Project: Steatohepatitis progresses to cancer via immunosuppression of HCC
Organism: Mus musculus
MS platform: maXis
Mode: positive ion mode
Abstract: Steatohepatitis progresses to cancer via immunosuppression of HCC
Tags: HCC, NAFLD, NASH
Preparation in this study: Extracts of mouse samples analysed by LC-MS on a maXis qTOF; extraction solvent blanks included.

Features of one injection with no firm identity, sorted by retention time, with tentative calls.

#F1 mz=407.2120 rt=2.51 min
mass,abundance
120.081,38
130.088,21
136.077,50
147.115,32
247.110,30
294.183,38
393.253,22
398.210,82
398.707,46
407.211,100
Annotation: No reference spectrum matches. No confident formula. Fragments with one fitting formula: 130.088 C6H12NO2+, 120.081 C8H10N+. Commonly read as 120.081 (phenylalanine immonium), though other structures fit.

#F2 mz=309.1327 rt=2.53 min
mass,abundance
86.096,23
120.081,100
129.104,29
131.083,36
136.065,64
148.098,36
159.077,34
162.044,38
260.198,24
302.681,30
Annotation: Best ion formula, uncertain: C12H17N6O4+. A better scan would help confirm this.
Fragment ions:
86.096: C5H12N+
120.081: C8H10N+
129.104: C6H13N2O+
131.083: C5H11N2O2+
148.098: C6H14NO3+
159.077: C6H11N2O3+

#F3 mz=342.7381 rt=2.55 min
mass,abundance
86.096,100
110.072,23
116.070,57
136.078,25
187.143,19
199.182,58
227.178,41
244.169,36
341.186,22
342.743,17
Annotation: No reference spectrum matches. No confident formula. Fragments with one fitting formula: 116.070 C5H10NO2+, 86.096 C5H12N+. Commonly read as 86.096 (leucine or isoleucine immonium), though other structures fit.

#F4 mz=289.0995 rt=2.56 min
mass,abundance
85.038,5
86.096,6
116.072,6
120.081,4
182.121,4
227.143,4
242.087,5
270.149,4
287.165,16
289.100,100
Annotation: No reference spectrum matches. No confident formula. Fragments with one fitting formula: 116.072 C5H10NO2+, 86.096 C5H12N+. Commonly read as 86.096 (leucine or isoleucine immonium), though other structures fit.

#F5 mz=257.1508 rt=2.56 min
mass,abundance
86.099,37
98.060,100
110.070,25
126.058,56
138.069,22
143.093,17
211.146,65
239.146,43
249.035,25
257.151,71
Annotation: C12H21N2O4+; most likely C12H20N2O4 as [M+H]+. No structure assigned.

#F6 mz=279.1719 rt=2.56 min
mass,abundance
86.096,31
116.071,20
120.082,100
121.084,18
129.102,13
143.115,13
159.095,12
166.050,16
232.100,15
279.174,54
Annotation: C15H23N2O3+; most likely C15H22N2O3 as [M+H]+. No structure assigned. Class: Carboxylic acids and derivatives.
Fragment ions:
86.096: C5H12N+
116.071: C5H10NO2+
120.082: C8H10N+
129.102: C6H13N2O+
166.050: C8H8NO3+
279.174: C15H23N2O3+ precursor

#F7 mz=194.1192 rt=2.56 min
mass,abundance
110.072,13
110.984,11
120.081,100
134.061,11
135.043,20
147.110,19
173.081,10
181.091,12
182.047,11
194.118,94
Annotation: C11H16NO2+; most likely C11H15NO2 as [M+H]+. No structure assigned.
Fragment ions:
120.081: C8H10N+
134.061: C8H8NO+
135.043: C8H7O2+
194.118: C11H16NO2+ precursor

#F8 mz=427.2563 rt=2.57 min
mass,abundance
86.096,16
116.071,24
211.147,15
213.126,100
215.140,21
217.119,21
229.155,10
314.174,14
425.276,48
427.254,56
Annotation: Best ion formula, uncertain: C20H35N4O6+. Another ion of the same compound would help confirm this.
Fragment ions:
86.096: C5H12N+
116.071: C5H10NO2+
211.147: C11H19N2O2+
213.126: C10H17N2O3+
215.140: C10H19N2O3+
217.119: C9H17N2O4+
229.155: C11H21N2O3+
314.174: C14H24N3O5+
427.254: C20H35N4O6+ precursor

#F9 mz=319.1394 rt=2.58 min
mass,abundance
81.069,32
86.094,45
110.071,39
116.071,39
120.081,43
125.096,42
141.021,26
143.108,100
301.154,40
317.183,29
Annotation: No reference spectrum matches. No confident formula. Precursor loses C6H8O6 to 143.108. Fragments with one fitting formula: 120.081 C8H10N+, 116.071 C5H10NO2+. Commonly read as 120.081 (phenylalanine immonium), though other structures fit.

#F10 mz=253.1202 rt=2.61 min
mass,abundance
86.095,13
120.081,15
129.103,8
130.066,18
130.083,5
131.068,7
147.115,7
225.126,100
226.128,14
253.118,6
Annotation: Best ion formula, uncertain: C12H17N2O4+. A better scan would help confirm this.
Fragment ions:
86.095: C5H12N+
120.081: C8H10N+
129.103: C6H13N2O+
130.066: C9H8N+
225.126: C11H17N2O3+
253.118: C12H17N2O4+ precursor

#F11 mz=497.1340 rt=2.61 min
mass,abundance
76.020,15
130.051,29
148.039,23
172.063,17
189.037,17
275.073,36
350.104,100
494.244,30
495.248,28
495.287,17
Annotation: C20H25N4O9S+; most likely C20H24N4O9S as [M+H]+. No structure assigned. Class: Carboxylic acids and derivatives. A better scan would help confirm this.
Fragment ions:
130.051: C5H8NO3+
172.063: C7H10NO4+
350.104: C12H20N3O7S+

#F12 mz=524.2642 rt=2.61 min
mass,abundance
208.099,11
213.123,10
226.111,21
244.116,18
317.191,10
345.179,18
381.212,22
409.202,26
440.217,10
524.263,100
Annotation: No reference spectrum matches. No confident formula.

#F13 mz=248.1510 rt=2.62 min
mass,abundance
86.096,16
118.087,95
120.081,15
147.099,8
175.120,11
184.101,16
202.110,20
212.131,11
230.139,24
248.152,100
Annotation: C11H22NO5+; most likely C11H21NO5 as [M+H]+. No structure assigned. A better scan would help confirm this.
Fragment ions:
86.096: C5H12N+
118.087: C5H12NO2+
120.081: C8H10N+
202.110: C9H16NO4+
212.131: C11H18NO3+
230.139: C11H20NO4+
248.152: C11H22NO5+ precursor

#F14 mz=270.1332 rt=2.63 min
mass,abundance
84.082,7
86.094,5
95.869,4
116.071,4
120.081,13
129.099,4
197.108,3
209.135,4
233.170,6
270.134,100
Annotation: Composition C11H21NNaO5+; not identified further. Another ion of the same compound would help confirm this.

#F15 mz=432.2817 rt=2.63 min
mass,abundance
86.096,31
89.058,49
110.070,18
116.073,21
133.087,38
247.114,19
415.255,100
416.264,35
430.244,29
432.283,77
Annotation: Composition C18H42NO10+; not identified further. A better scan would help confirm this.

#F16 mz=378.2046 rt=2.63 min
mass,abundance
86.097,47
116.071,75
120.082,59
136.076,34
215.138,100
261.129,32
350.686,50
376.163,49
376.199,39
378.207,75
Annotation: Best ion formula, uncertain: C19H28N3O5+. This spectrum alone may not be enough to confirm it.
Fragment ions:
86.097: C5H12N+
116.071: C5H10NO2+
120.082: C8H10N+
136.076: C8H10NO+
215.138: C10H19N2O3+
378.207: C19H28N3O5+ precursor
Candidates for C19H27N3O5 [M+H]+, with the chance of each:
Tyr-Pro-Val, CC(C)C(NC(=O)C1CCCN1C(=O)C(N)Cc1ccc(O)cc1)C(=O)O: 0.46
something else: 0.54

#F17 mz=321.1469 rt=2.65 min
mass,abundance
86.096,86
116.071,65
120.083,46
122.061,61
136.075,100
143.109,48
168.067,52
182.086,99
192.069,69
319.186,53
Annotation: Best ion formula, uncertain: C16H21N2O5+. This spectrum alone may not be enough to confirm it.
Fragment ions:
86.096: C5H12N+
116.071: C5H10NO2+
120.083: C8H10N+
122.061: C7H8NO+
136.075: C8H10NO+
168.067: C8H10NO3+

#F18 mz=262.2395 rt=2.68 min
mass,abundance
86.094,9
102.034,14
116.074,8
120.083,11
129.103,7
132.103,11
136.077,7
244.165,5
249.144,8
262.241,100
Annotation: Best ion formula, uncertain: C14H32NO3+. A better scan would help confirm this.

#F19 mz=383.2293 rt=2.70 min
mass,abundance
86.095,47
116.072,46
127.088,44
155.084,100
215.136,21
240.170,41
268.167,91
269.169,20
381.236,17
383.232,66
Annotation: C18H31N4O5+; most likely C18H30N4O5 as [M+H]+. No structure assigned. A better scan would help confirm this.
Fragment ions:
116.072: C5H10NO2+
127.088: C6H11N2O+
240.170: C12H22N3O2+
268.167: C13H22N3O3+
383.232: C18H31N4O5+ precursor
Candidates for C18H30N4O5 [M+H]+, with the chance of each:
CCC(C)C(NC(=O)C1CCCN1C(=O)CN)C(=O)N1CCCC1C(=O)O: 0.10
something else: 0.90

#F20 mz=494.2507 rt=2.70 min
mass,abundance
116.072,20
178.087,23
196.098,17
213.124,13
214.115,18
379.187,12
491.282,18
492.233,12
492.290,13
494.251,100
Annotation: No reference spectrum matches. No confident formula. Fragments with one fitting formula: 116.072 C5H10NO2+.

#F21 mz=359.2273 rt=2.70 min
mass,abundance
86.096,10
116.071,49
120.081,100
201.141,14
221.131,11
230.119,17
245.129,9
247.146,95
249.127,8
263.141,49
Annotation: Best ion formula, uncertain: C16H31N4O5+.
Fragment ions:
86.096: C5H12N+
116.071: C5H10NO2+
120.081: C8H10N+
201.141: C13H17N2+
230.119: C14H16NO2+
245.129: C14H17N2O2+
247.146: C14H19N2O2+
263.141: C14H19N2O3+

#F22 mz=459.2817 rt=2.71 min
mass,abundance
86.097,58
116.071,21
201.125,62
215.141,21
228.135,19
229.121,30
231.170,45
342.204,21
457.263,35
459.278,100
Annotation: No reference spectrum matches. No confident formula. Fragments with one fitting formula: 116.071 C5H10NO2+, 86.097 C5H12N+. Commonly read as 86.097 (leucine or isoleucine immonium), though other structures fit.

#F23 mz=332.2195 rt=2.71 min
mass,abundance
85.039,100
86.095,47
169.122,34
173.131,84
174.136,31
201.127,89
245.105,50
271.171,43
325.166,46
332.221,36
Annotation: C15H30N3O5+; most likely C15H29N3O5 as [M+H]+. No structure assigned. A better scan would help confirm this.
Fragment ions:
85.039: C3H5N2O+
169.122: C10H17O2+
173.131: C8H17N2O2+
332.221: C15H30N3O5+ precursor
Candidates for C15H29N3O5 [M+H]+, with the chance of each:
Ile-Ser-Ile, CCC(C)C(N)C(=O)NC(CO)C(=O)NC(C(=O)O)C(C)CC: 0.10
Leu-Ser-Leu, CC(C)CC(N)C(=O)NC(CO)C(=O)NC(CC(C)C)C(=O)O: 0.05
Ile-Ser-Leu, CCC(C)C(N)C(=O)NC(CO)C(=O)NC(CC(C)C)C(=O)O: 0.04
Leu-Ser-Ile, CCC(C)C(NC(=O)C(CO)NC(=O)C(N)CC(C)C)C(=O)O: 0.04
something else: 0.77

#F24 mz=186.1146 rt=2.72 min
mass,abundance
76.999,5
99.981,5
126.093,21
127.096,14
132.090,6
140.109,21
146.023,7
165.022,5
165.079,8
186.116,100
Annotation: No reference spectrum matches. No confident formula. Precursor loses CH2O2 to 140.109, C2H4O2 to 126.093. Fragments with one fitting formula: 140.109 C8H14NO+.

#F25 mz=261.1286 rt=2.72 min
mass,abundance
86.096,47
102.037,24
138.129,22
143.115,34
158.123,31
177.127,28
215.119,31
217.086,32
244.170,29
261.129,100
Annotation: Best ion formula, uncertain: C11H21N2O3S+. A better scan would help confirm this. Some main peaks are unassigned, so the spectrum may be mixed.

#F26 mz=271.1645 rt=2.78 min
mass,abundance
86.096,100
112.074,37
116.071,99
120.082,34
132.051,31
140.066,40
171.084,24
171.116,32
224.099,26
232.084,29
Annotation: Best ion formula, uncertain: C13H23N2O4+. A better scan would help confirm this.

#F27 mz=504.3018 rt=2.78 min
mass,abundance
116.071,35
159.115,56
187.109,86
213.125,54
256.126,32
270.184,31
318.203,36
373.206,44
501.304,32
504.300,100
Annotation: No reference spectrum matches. No confident formula. Fragments with one fitting formula: 116.071 C5H10NO2+.

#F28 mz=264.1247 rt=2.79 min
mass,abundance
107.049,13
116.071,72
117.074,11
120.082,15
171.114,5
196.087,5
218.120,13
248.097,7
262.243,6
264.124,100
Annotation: C14H18NO4+; most likely C14H17NO4 as [M+H]+. No structure assigned.
Fragment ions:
107.049: C7H7O+
116.071: C5H10NO2+
120.082: C8H10N+
218.120: C13H16NO2+
264.124: C14H18NO4+ precursor

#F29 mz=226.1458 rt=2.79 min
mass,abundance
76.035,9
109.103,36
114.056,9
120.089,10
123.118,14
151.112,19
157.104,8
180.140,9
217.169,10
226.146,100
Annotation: Best ion formula, uncertain: C12H20NO3+.

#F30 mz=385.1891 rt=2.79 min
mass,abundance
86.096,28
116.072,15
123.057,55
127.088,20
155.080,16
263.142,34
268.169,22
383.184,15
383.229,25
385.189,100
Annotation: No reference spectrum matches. No confident formula. Fragments with one fitting formula: 127.088 C6H11N2O+, 116.072 C5H10NO2+, 86.096 C5H12N+. Commonly read as 86.096 (leucine or isoleucine immonium), though other structures fit.

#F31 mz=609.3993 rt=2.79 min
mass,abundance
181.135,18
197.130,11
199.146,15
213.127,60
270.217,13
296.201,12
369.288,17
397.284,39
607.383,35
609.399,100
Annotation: C30H53N6O7+; most likely C30H52N6O7 as [M+H]+. No structure assigned.
Fragment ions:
181.135: C10H17N2O+
197.130: C10H17N2O2+
199.146: C10H19N2O2+
369.288: C19H37N4O3+
609.399: C30H53N6O7+ precursor

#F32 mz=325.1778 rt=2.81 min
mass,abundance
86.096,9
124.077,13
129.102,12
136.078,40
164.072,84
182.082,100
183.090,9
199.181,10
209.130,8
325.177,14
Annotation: Best ion formula, uncertain: C16H25N2O5+. Another ion of the same compound would help confirm this.
Fragment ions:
86.096: C5H12N+
124.077: C7H10NO+
129.102: C6H13N2O+
136.078: C8H10NO+
164.072: C9H10NO2+
182.082: C9H12NO3+
209.130: C11H17N2O2+
325.177: C16H25N2O5+ precursor

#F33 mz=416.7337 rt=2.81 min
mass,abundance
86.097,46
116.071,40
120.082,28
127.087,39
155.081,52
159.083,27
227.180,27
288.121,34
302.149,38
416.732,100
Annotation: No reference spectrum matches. No confident formula. Fragments with one fitting formula: 120.082 C8H10N+, 116.071 C5H10NO2+, 86.097 C5H12N+. Commonly read as 120.082 (phenylalanine immonium), 86.097 (leucine or isoleucine immonium), though other structures fit.

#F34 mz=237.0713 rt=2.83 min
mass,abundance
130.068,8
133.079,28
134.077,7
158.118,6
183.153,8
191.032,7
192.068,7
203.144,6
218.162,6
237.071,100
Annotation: Best ion formula, uncertain: C11H13N2O2S+. A better scan would help confirm this.
